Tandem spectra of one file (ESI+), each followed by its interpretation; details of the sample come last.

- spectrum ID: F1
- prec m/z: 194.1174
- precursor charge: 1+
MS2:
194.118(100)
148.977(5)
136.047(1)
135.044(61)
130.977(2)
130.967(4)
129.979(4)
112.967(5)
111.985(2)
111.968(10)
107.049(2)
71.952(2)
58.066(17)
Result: Ion C11H16NO2+, likely [M]+ of C11H16NO2; structure open. Retention 478 s.
Annotated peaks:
58.066: C3H8N+
135.044: C8H7O2+
194.118: C11H16NO2+ precursor
Ranked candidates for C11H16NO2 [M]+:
(4-carboxyphenyl)methyl-trimethylazanium, C[N+](C)(C)Cc1ccc(C(=O)O)cc1: 53%
something else: 47%

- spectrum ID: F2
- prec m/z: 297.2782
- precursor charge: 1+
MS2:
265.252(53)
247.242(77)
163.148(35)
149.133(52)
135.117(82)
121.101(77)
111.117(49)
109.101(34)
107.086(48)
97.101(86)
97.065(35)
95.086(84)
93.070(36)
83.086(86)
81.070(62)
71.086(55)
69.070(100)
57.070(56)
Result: A weak lead: FA 18:1 methyl ester, C19H36O2, [M+H]+. Retention 478 s.
Annotated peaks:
57.070: C4H9+
69.070: C5H9+
71.086: C5H11+
81.070: C6H9+
83.086: C6H11+
93.070: C7H9+
95.086: C7H11+
97.065: C6H9O+
97.101: C7H13+
107.086: C8H11+
109.101: C8H13+
111.117: C8H15+
121.101: C9H13+
135.117: C10H15+
149.133: C11H17+
163.148: C12H19+
247.242: C18H31+
265.252: C18H33O+

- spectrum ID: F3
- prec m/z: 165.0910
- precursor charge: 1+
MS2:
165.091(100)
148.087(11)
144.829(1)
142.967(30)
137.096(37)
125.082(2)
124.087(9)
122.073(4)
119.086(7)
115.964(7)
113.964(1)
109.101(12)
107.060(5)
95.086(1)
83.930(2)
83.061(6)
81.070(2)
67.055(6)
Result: Ion C10H13O2+, likely [M+H]+ of C10H12O2; structure open. Retention 459 s.

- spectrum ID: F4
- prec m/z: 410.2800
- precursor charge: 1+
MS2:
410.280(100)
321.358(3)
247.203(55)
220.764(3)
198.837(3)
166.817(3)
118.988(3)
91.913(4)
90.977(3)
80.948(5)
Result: Tentative composition C25H36N3O2+. This scan alone may not settle the call. Retention 471 s.

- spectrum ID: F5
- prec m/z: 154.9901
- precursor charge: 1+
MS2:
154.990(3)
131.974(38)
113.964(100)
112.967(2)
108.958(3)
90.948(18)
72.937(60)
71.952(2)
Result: Likely inorganic or metal-containing ion. Retention 452 s.

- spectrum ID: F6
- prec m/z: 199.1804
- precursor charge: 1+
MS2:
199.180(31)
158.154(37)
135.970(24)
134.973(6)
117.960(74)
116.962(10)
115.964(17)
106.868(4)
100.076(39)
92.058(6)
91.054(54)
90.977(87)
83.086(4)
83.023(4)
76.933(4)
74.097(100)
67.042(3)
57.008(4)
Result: Tentative composition C11H23N2O+. Retention 453 s.
Annotated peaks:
74.097: C4H12N+
91.054: C7H7+
100.076: C5H10NO+
158.154: C9H20NO+
199.180: C11H23N2O+ precursor

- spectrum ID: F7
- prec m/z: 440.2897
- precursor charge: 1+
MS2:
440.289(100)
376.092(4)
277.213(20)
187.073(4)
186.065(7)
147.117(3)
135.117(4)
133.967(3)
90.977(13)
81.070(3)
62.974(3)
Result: By mass alone: 147.117 C11H15+, 135.117 C10H15+, 81.070 C6H9+. Retention 460 s.

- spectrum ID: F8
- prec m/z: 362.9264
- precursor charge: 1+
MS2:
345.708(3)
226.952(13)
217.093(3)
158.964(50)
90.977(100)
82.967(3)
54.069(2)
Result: Reads as salt cluster ion (C5H5O10Na6+). Retention 463 s.

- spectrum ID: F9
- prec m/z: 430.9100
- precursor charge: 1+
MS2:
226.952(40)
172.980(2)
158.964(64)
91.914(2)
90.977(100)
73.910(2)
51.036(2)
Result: Likely inorganic or metal-containing ion. Retention 481 s.

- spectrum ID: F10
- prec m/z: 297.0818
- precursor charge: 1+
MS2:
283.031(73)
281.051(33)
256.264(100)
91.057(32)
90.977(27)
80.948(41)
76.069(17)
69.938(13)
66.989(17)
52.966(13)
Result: Likely metal adduct ion. This scan alone may not settle the call. Retention 455 s.

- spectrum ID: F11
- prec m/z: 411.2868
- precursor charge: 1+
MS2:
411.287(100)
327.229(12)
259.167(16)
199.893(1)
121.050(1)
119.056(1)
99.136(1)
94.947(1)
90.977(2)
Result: Tentative composition C25H40NaO3+. This scan alone may not settle the call. Retention 442 s.
Annotated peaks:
259.167: C15H24NaO2+
327.229: C20H32NaO2+
411.287: C25H40NaO3+ precursor

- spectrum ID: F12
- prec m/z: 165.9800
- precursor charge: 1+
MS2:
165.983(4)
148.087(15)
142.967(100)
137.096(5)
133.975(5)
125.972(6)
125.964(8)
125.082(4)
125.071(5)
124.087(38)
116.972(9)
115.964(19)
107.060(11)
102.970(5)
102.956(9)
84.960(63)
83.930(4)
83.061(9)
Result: Likely inorganic or metal-containing ion. Retention 468 s.

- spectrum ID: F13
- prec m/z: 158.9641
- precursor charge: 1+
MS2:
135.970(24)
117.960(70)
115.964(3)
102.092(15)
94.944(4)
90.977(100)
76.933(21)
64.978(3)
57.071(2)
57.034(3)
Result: Likely inorganic or metal-containing ion. Retention 457 s.

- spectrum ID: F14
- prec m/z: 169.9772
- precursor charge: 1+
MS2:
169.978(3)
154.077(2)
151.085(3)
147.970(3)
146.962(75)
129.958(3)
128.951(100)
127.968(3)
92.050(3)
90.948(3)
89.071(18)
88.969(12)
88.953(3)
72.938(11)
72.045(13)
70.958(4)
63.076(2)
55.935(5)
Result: Likely inorganic or metal-containing ion. Retention 467 s.

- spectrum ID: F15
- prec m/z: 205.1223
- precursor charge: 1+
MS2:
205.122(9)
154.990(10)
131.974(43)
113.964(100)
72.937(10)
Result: Likely inorganic or metal-containing ion. Retention 486 s.

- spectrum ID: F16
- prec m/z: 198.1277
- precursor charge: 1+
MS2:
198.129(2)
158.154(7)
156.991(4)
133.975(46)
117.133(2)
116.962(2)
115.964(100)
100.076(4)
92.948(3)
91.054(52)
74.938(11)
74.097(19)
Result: Ion formula C14H16N+; adduct and structure open. Some main peaks are unassigned, so the spectrum may be mixed. Retention 446 s.

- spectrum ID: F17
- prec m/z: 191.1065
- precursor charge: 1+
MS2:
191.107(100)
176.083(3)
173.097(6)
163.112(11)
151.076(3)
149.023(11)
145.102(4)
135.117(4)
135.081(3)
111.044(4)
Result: Ion C12H15O2+, likely [M+H]+ of C12H14O2; structure open. Retention 444 s.
Annotated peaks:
111.044: C6H7O2+
135.081: C9H11O+
135.117: C10H15+
145.102: C11H13+
151.076: C9H11O2+
163.112: C11H15O+
176.083: C11H12O2+•
191.107: C12H15O2+ precursor

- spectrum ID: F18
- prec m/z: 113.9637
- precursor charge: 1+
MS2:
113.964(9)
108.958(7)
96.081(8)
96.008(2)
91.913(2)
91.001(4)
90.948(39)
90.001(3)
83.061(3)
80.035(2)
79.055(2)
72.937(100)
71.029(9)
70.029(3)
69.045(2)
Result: Reads as iron adduct ion (FeC2H4NO+). Retention 465 s.

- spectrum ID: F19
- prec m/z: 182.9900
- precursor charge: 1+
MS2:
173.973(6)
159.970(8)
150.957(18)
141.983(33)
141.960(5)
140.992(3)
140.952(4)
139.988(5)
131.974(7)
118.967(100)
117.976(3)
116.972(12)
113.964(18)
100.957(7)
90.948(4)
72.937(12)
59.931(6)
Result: Likely inorganic or metal-containing ion. Retention 439 s.

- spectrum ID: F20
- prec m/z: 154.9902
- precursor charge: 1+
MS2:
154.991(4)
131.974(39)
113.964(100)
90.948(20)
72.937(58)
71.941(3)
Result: Likely inorganic or metal-containing ion. Retention 482 s.

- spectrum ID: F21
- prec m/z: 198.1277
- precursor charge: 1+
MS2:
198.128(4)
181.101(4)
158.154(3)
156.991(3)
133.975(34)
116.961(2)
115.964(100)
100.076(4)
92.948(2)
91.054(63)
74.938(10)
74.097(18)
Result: Ion formula C14H16N+; adduct and structure open. Some main peaks are unassigned, so the spectrum may be mixed. Retention 477 s.

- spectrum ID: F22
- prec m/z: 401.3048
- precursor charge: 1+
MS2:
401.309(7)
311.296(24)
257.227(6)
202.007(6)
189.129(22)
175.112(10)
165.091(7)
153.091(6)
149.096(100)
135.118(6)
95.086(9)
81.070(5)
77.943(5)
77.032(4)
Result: Ion C26H41O3+, likely [M+H]+ of C26H40O3; structure open. Retention 460 s.
Annotated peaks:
81.070: C6H9+
95.086: C7H11+
149.096: C10H13O+
153.091: C9H13O2+
165.091: C10H13O2+
175.112: C12H15O+
257.227: C19H29+
401.309: C26H41O3+ precursor

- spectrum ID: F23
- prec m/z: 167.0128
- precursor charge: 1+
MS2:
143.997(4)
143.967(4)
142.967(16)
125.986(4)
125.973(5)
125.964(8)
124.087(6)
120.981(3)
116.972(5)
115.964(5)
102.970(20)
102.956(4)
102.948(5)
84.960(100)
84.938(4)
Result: Likely inorganic or metal-containing ion. Retention 446 s.

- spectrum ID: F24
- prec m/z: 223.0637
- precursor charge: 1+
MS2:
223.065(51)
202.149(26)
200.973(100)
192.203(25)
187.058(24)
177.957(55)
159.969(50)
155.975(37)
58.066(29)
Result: Likely inorganic or metal-containing ion. This scan alone may not settle the call. Retention 455 s.

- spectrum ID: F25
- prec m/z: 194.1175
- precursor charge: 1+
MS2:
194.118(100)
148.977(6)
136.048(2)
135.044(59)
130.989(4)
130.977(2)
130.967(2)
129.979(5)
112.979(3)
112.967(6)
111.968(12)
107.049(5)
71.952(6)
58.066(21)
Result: Ion C11H16NO2+, likely [M]+ of C11H16NO2; structure open. Retention 448 s.
Annotated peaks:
58.066: C3H8N+
107.049: C7H7O+
135.044: C8H7O2+
194.118: C11H16NO2+ precursor
Ranked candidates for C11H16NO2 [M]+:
(4-carboxyphenyl)methyl-trimethylazanium, C[N+](C)(C)Cc1ccc(C(=O)O)cc1: 53%
something else: 47%

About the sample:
Species: Rattus norvegicus
Acquired on: Q Exactive
Preparation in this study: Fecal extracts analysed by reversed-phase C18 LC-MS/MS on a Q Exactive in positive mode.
Setting: normal light-dark cycle
Treatment: prebiotic diet
Material: feces
Dataset: ONR Primary - Rat - fecal
MassIVE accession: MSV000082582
